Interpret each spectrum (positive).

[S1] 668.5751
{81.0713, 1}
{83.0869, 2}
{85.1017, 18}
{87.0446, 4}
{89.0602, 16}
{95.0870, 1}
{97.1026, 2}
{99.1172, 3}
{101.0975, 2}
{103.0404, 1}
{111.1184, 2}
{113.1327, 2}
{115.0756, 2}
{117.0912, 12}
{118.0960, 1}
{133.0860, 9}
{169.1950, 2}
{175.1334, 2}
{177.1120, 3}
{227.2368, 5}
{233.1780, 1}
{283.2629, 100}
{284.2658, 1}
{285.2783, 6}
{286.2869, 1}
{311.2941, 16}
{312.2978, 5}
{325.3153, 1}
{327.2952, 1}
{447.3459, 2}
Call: Candidate ion formulas, none certain: C40H79NO4P+ (score 0.17, explains 85%). By mass alone: 117.0912 C6H13O2+, 89.0602 C4H9O2+, 85.1017 C6H13+. Possible markers: 89.0602 (polyethylene glycol unit). tR 387 s.

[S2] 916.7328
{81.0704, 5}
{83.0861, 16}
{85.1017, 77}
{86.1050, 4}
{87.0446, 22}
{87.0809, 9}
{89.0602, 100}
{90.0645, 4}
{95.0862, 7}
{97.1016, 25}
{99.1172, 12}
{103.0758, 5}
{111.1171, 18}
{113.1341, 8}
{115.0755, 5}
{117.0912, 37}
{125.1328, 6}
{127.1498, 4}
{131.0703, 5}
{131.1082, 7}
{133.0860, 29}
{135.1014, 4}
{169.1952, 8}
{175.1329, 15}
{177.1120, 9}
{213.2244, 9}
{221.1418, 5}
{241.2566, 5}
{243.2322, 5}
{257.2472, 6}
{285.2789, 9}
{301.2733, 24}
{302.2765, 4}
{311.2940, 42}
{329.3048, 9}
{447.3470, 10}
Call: By mass alone: 169.1952 C12H25+, 125.1328 C9H17+, 117.0912 C6H13O2+, 111.1171 C8H15+, 103.0758 C5H11O2+, 99.1172 C7H15+, 97.1016 C7H13+, 95.0862 C7H11+, 89.0602 C4H9O2+, 87.0809 C5H11O+, 87.0446 C4H7O2+, 85.1017 C6H13+, 83.0861 C6H11+, 81.0704 C6H9+. Possible markers: 89.0602 (polyethylene glycol unit). tR 388 s.

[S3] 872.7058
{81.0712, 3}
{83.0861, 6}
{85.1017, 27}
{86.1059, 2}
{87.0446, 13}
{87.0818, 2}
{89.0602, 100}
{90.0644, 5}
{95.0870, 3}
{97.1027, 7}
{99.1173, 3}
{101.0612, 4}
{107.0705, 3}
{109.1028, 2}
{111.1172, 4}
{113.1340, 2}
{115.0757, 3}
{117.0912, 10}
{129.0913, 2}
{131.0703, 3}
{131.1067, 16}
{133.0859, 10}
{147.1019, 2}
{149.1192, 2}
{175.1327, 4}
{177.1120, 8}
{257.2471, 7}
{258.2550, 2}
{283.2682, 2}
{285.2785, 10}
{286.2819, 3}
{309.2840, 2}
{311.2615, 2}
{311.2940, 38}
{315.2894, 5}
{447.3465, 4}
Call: Ion C46H98NO13+, likely [M+NH4]+ of C46H94O13; structure open. Likely class: Organooxygen compounds. tR 391 s.
Annotated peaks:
  83.0861 C6H11+
  85.1017 C6H13+
  87.0446 C4H7O2+
  111.1172 C8H15+
  117.0912 C6H13O2+
  131.1067 C7H15O2+
  175.1327 C9H19O3+
  257.2471 C16H33O2+
  285.2785 C18H37O2+
  311.2940 C20H39O2+
  315.2894 C19H39O3+
  447.3465 C28H47O4+
Structure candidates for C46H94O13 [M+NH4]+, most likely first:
  0.08 CCCCCCCCCCCCCCCCOCCOCCOCCOCCOCCOCCOCCOCCOCCOCCOCCOCCOCCCCCC
  0.04 CCCCCCCCCCCCCCCCOCC(C)OCC(C)OCC(C)OCC(C)OCC(C)OCC(C)OCCOCCOCCOCCOCCOCCO (in silico)
  0.88 something else

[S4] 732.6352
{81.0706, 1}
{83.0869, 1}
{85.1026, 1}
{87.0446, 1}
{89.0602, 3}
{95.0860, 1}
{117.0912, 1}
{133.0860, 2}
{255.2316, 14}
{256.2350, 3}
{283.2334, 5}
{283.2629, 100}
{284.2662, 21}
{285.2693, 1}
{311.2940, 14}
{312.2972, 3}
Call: Best ion formula, uncertain: C42H86NO8+. tR 391 s.
Annotated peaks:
  255.2316 C16H31O2+
  283.2629 C18H35O2+
  311.2940 C20H39O2+
Structure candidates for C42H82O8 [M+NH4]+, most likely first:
  0.30 CCCCCCCCCCCCCCCC(=O)OCCOCCOCCOCCOCCOC(=O)CCCCCCCCCCCCCCC
  0.03 CCCCCCCCCCCCCCCCCC(=O)OCCOCCOCCOCCOCCOC(=O)CCCCCCCCCCCCC (in silico)
  0.67 something else

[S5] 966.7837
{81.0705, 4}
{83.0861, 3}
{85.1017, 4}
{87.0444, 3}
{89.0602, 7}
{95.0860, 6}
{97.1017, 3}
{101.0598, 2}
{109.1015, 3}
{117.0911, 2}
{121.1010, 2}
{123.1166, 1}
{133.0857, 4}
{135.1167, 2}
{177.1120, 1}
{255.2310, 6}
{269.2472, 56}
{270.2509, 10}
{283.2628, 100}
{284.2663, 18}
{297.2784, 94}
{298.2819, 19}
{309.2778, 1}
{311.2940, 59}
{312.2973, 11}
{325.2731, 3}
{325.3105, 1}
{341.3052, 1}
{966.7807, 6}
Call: By mass alone: 95.0860 C7H11+, 89.0602 C4H9O2+. tR 396 s.

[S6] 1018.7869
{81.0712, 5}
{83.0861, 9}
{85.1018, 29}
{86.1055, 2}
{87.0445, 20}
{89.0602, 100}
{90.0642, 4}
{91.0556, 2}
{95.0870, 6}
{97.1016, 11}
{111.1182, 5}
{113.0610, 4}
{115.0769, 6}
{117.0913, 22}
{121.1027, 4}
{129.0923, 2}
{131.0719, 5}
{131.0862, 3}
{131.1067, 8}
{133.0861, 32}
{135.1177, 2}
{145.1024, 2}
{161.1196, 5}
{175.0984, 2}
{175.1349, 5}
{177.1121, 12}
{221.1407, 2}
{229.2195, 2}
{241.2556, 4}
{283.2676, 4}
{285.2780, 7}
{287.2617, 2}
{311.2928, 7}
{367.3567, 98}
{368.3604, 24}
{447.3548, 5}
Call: By mass alone: 117.0913 C6H13O2+, 97.1016 C7H13+, 89.0602 C4H9O2+, 87.0445 C4H7O2+, 85.1018 C6H13+, 83.0861 C6H11+. Possible markers: 89.0602 (polyethylene glycol unit). tR 397 s.

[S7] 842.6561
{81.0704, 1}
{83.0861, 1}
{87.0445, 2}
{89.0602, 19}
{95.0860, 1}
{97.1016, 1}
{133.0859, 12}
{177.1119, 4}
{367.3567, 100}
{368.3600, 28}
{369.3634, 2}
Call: Ion C44H92NO13+, likely [M+NH4]+ of C44H88O13; structure open. tR 397 s.
Annotated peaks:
  367.3567 C24H47O2+

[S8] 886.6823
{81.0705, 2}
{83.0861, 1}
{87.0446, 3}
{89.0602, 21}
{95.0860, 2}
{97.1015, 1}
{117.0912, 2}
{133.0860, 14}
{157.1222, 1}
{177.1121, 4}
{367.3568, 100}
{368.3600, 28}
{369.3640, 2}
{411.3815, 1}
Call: Ion C46H96NO14+, likely [M+NH4]+ of C46H92O14; structure open. tR 397 s.
Annotated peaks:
  89.0602 C4H9O2+
  367.3568 C24H47O2+
Structure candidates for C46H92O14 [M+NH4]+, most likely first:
  0.19 CCCCCCCCCCCCCCCCCCCCCC(=O)OCCOCCOCCOCCOCCOCCOCCOCCOCCOCCOCCOCCO (in silico)
  0.81 something else

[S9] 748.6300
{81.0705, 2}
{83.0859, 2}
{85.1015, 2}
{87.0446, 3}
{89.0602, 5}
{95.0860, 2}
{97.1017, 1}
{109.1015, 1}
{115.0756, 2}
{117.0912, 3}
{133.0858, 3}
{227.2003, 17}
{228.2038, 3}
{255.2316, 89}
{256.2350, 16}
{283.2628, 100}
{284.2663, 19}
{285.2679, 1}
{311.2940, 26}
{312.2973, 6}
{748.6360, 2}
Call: Candidate ion formulas, none certain: C42H86NO9+ (score 0.46, explains 79%). tR 397 s.

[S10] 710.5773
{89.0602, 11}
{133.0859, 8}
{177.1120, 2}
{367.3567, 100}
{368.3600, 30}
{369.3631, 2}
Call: Tentatively CCCCCCCCCCCCCCCCCCCCCC(=O)OCCOCCOCCOCCOCCOCCOCCOCCO or a related isomer (C38H76O10, [M+NH4]+). Likely class: Fatty Acyls. tR 399 s.
Annotated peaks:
  367.3567 C24H47O2+
Structure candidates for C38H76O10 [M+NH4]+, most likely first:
  0.70 CCCCCCCCCCCCCCCCCCCCCC(=O)OCCOCCOCCOCCOCCOCCOCCOCCO
  0.30 something else

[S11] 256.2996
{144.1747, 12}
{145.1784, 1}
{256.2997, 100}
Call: The ion is C17H38N+. tR 402 s.
Annotated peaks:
  144.1747 C9H22N+ (C8H16 lost)
  256.2997 C17H38N+ (precursor)

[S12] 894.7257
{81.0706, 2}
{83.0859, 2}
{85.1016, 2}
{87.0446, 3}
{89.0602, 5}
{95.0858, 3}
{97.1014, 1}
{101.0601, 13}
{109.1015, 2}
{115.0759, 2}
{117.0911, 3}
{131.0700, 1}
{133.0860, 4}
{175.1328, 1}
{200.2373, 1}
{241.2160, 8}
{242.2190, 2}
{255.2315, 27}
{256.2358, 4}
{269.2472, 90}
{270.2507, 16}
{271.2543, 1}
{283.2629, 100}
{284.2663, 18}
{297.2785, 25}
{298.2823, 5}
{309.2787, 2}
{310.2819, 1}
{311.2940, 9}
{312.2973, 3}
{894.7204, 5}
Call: By mass alone: 101.0601 C5H9O2+, 89.0602 C4H9O2+. tR 414 s.

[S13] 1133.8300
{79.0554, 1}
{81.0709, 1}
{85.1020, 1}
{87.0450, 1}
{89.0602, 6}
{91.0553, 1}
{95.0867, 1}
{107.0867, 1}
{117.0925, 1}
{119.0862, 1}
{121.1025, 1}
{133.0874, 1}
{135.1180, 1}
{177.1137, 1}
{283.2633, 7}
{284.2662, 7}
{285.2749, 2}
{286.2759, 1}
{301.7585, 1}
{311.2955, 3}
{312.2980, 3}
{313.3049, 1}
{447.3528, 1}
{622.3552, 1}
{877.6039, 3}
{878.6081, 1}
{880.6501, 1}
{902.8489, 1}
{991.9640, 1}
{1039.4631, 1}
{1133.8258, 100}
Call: By mass alone: 119.0862 C9H11+, 89.0602 C4H9O2+, 87.0450 C4H7O2+, 85.1020 C6H13+. Possible markers: 89.0602 (polyethylene glycol unit). tR 423 s.

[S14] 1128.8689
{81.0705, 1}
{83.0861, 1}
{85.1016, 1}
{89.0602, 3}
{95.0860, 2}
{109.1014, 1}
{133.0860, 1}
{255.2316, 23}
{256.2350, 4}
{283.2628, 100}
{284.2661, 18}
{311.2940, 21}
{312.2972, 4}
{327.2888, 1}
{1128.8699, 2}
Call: Best ion formula, uncertain: C60H122NO17+. tR 427 s.
Annotated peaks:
  255.2316 C16H31O2+
  283.2628 C18H35O2+
  311.2940 C20H39O2+
  1128.8699 C60H122NO17+ (precursor)
Structure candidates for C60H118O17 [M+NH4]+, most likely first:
  0.14 CCCCCCCCCCCCCCCC(=O)OCCOCCOCCOCCOCCOCCOCCOCCOCCOCCOCCOCCOCCOCCOC(=O)CCCCCCCCCCCCCCC (in silico)
  0.86 something else

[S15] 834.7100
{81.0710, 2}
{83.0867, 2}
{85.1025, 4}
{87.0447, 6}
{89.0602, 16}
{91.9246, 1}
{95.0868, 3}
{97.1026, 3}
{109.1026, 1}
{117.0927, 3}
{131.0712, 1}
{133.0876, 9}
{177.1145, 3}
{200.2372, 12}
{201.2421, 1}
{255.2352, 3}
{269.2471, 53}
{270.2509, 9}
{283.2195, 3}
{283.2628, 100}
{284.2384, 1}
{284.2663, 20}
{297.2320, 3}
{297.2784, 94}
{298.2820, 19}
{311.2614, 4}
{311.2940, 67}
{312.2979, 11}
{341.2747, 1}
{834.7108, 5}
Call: By mass alone: 89.0602 C4H9O2+, 87.0447 C4H7O2+. Possible markers: 89.0602 (polyethylene glycol unit). tR 434 s.

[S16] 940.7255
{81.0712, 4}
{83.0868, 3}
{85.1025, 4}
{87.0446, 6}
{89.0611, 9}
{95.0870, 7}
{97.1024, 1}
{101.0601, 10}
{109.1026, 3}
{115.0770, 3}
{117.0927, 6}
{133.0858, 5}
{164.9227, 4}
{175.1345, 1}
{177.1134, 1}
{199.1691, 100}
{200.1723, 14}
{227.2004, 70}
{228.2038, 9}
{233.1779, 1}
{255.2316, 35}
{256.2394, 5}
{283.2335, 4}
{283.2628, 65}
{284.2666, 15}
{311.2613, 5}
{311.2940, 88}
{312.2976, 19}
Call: Tentatively CCCCCCCCCCCCCCCCCC(=O)OCCOCCOCCOCCOCCOCCOCCOCCOCCOCCOCCOC(=O)CCCCCCCCC or a related isomer (C50H98O14, [M+NH4]+). Likely class: Glycerolipids. tR 435 s.
Annotated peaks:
  87.0446 C4H7O2+
  101.0601 C5H9O2+
  199.1691 C12H23O2+
  227.2004 C14H27O2+
  255.2316 C16H31O2+
  283.2628 C18H35O2+
  311.2940 C20H39O2+
Structure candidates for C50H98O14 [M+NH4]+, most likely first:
  0.66 CCCCCCCCCCCCCCCCCC(=O)OCCOCCOCCOCCOCCOCCOCCOCCOCCOCCOCCOC(=O)CCCCCCCCC
  0.07 CCCCCCCCCCCCCCCC(=O)OCCOCCOCCOCCOCCOCCOCCOCCOCCOCCOCCOC(=O)CCCCCCCCCCC
  0.27 something else

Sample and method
Species: Homo sapiens
Acquired on: Q Exactive
Preparation in this study: Dry skin swabs extracted and analysed by LC-MS on a Q Exactive; injection and extraction blanks included.
Sample metadata: time: 4 days since placement; clinical group: pre rupture; material: skin swab, left hip (dry swab)
Dataset: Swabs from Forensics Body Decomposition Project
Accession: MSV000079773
